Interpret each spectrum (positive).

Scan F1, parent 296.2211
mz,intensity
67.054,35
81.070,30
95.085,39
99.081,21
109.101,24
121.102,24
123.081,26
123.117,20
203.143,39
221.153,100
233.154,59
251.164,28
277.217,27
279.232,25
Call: Formula candidates: C17H30NO3+ (83% of fragment height). Precursor loses C2H7N to 251.164. Small ions: 123.117 C9H15+, 123.081 C8H11O+, 121.102 C9H13+, 109.101 C8H13+, 99.081 C6H11O+, 95.085 C7H11+, 81.070 C6H9+, 67.054 C5H7+. tR 265 s.

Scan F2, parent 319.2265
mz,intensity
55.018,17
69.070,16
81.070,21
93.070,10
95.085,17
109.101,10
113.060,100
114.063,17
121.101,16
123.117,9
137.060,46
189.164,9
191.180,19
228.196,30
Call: Ion C20H31O3+, likely [M+H]+ of C20H30O3; structure open. tR 272 s.
Candidates for C20H30O3 [M+H]+, with the chance of each: Oxymesterone, CC12CCC(=O)C(O)=C1CCC1C2CCC2(C)C1CCC2(C)O 0.24 | Coronarin D, C=C1CCC2C(C)(C)CCCC2(C)C1CC=C1CC(O)OC1=O 0.17 | CC1(C)CCCC2(C)C(CC=C3CCOC3=O)C(C=O)CCC12 0.06 | C=C1CC(O)C2C(C)(C)CCCC2(C)C1CC=C1CCOC1=O 0.06 | CC1(C)CCCC2(C)C1CCC1(C)OC(=C(C=O)CC=O)CC12 0.03 | none of these 0.44
Peak formulas, by exact mass: m/z 55.018 C3H3O+ | m/z 69.070 C5H9+ | m/z 81.070 C6H9+ | m/z 93.070 C7H9+ | m/z 95.085 C7H11+ | m/z 109.101 C8H13+ | m/z 113.060 C6H9O2+ | m/z 121.101 C9H13+ loss of C11H18O3 | m/z 123.117 C9H15+ loss of C11H16O3 | m/z 137.060 C8H9O2+ loss of C12H22O | m/z 189.164 C14H21+ loss of C6H10O3 | m/z 191.180 C14H23+ loss of C6H8O3

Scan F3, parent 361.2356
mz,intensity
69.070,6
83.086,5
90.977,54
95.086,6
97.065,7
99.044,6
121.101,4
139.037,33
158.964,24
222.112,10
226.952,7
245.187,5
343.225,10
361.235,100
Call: Ion C20H34NaO4+, likely [M+Na]+ of C20H34O4; structure open. tR 274 s.

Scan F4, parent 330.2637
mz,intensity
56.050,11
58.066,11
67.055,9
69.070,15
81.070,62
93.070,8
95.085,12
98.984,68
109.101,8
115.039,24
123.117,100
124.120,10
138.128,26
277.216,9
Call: Tentative composition C18H36NO4+. tR 275 s.
Peak formulas, by exact mass: m/z 67.055 C5H7+ | m/z 69.070 C5H9+ | m/z 81.070 C6H9+ | m/z 93.070 C7H9+ | m/z 95.085 C7H11+ | m/z 109.101 C8H13+ | m/z 115.039 C5H7O3+ | m/z 123.117 C9H15+ | m/z 277.216 C18H29O2+ loss of 2 H2O + NH3

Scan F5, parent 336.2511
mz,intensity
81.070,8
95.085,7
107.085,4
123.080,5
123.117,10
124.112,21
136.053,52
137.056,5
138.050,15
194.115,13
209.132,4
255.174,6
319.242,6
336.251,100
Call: Tentative composition C18H35NNaO3+. This ion alone may not settle the call. tR 280 s.

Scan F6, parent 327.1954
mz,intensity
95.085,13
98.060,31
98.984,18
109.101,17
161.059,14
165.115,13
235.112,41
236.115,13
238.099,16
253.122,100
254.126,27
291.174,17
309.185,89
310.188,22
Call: Ion C21H27O3+, likely [M+H]+ of C21H26O3; structure open. tR 302 s.
Peak formulas, by exact mass: m/z 95.085 C7H11+ | m/z 109.101 C8H13+ | m/z 161.059 C10H9O2+ loss of C11H18O | m/z 238.099 C16H14O2+• | m/z 253.122 C17H17O2+ loss of C4H10O | m/z 291.174 C21H23O+ loss of 2 H2O | m/z 309.185 C21H25O2+ loss of H2O

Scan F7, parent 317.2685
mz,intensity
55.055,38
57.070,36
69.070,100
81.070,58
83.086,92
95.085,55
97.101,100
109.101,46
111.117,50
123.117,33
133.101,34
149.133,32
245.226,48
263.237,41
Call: Likely 9,10-Dihydroxystearic acid, CCCCCCCCC(O)C(O)CCCCCCCC(=O)O or a close isomer (C18H36O4, [M+H]+). Class: Fatty Acyls. tR 303 s.
Peak formulas, by exact mass: m/z 55.055 C4H7+ | m/z 57.070 C4H9+ | m/z 69.070 C5H9+ | m/z 81.070 C6H9+ | m/z 83.086 C6H11+ | m/z 95.085 C7H11+ | m/z 97.101 C7H13+ | m/z 109.101 C8H13+ | m/z 111.117 C8H15+ | m/z 123.117 C9H15+ loss of C9H22O4 | m/z 133.101 C10H13+ loss of C8H24O4 | m/z 149.133 C11H17+ loss of C7H20O4 | m/z 245.226 C18H29+ loss of H8O4 | m/z 263.237 C18H31O+ loss of 3 H2O

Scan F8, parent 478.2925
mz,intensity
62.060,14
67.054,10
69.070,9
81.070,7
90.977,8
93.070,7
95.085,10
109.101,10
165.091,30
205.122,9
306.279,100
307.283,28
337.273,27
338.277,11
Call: Tentatively GP-NAE 18:2, CCCCCC=CCC=CCCCCCCCC(=O)NCCOP(=O)(O)OCC(O)CO or a related isomer (C23H44NO7P, [M+H]+). Class: Glycerophospholipids. tR 304 s.
Candidates for C23H44NO7P [M+H]+, with the chance of each: GP-NAE 18:2, CCCCCC=CCC=CCCCCCCCC(=O)NCCOP(=O)(O)OCC(O)CO 0.54 | none of these 0.46
Peak formulas, by exact mass: m/z 62.060 C2H8NO+ | m/z 67.054 C5H7+ | m/z 69.070 C5H9+ | m/z 81.070 C6H9+ | m/z 93.070 C7H9+ | m/z 95.085 C7H11+ | m/z 109.101 C8H13+ | m/z 165.091 C10H13O2+ | m/z 205.122 C13H17O2+ | m/z 306.279 C20H36NO+ loss of C3H9O6P

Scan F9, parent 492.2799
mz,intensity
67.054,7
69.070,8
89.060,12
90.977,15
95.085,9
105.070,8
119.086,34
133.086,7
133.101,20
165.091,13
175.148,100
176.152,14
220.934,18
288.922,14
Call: Tentative composition C23H42NO10+. tR 305 s.
Peak formulas, by exact mass: m/z 67.054 C5H7+ | m/z 69.070 C5H9+ | m/z 89.060 C4H9O2+ | m/z 95.085 C7H11+ | m/z 105.070 C8H9+ | m/z 119.086 C9H11+ | m/z 133.086 C6H13O3+ | m/z 133.101 C10H13+ | m/z 165.091 C10H13O2+ | m/z 175.148 C13H19+

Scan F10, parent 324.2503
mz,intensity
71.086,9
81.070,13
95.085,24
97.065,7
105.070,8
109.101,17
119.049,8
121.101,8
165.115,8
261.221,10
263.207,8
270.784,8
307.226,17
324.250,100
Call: Small ions: 121.101 C9H13+, 109.101 C8H13+, 105.070 C8H9+, 97.065 C6H9O+, 95.085 C7H11+, 81.070 C6H9+, 71.086 C5H11+. tR 308 s.

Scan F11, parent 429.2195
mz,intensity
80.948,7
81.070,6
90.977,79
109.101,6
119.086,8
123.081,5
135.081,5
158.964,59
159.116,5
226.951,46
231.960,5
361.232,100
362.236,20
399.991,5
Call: Small ions: 135.081 C9H11O+, 119.086 C9H11+, 109.101 C8H13+, 81.070 C6H9+. tR 309 s.

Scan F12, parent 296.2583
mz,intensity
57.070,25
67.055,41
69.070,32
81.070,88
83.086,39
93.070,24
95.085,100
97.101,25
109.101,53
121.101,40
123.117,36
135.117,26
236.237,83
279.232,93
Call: Ion formula C18H34NO2+; adduct and structure open. A better scan would help confirm this. tR 310 s.
Peak formulas, by exact mass: m/z 57.070 C4H9+ | m/z 67.055 C5H7+ | m/z 69.070 C5H9+ | m/z 81.070 C6H9+ | m/z 83.086 C6H11+ | m/z 93.070 C7H9+ | m/z 95.085 C7H11+ | m/z 97.101 C7H13+ loss of C11H21NO2 | m/z 109.101 C8H13+ loss of C10H21NO2 | m/z 121.101 C9H13+ loss of C9H21NO2 | m/z 123.117 C9H15+ loss of C9H19NO2 | m/z 135.117 C10H15+ loss of C8H19NO2 | m/z 236.237 C16H30N+ loss of C2H4O2 | m/z 279.232 C18H31O2+ loss of NH3

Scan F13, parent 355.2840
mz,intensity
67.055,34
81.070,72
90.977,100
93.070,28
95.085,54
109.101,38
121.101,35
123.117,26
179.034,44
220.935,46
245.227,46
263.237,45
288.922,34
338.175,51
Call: Ion formula C21H39O4+; adduct and structure open. A better scan would help confirm this. tR 313 s.
Peak formulas, by exact mass: m/z 67.055 C5H7+ | m/z 81.070 C6H9+ | m/z 93.070 C7H9+ | m/z 95.085 C7H11+ | m/z 109.101 C8H13+ | m/z 121.101 C9H13+ | m/z 123.117 C9H15+ | m/z 245.227 C18H29+ loss of C3H10O4 | m/z 263.237 C18H31O+ loss of C3H8O3

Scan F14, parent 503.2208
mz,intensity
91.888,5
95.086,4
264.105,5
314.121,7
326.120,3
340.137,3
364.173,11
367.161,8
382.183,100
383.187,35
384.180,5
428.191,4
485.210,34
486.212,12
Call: Formula candidates: C26H35N2O6S+ (80% of fragment height). If C26H35N2O6S+: assigned ions: 485.210 C26H33N2O5S+, 384.180 C22H26NO5+, 382.183 C23H28NO2S+, 364.173 C23H26NOS+, 314.121 C18H20NO2S+, 264.105 C14H18NO2S+. Precursor loses H2O to 485.210. tR 313 s.

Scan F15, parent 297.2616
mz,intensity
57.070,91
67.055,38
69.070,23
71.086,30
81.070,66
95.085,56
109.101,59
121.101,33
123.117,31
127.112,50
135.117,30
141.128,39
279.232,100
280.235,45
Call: Ion formula C18H34NO2+; adduct and structure open. The selected precursor is its M+1 isotope peak. tR 321 s.

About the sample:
Sample origin: Homo sapiens
Mass spectrometer: Q Exactive
Study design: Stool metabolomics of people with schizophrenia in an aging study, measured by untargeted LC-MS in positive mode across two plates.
Sample metadata: method: positive mode, Q Exactive; material: stool; clinical group: schizophrenia
Title: Schizophrenia and aging study
Tags: Metabolomics, Stool, LC/MS
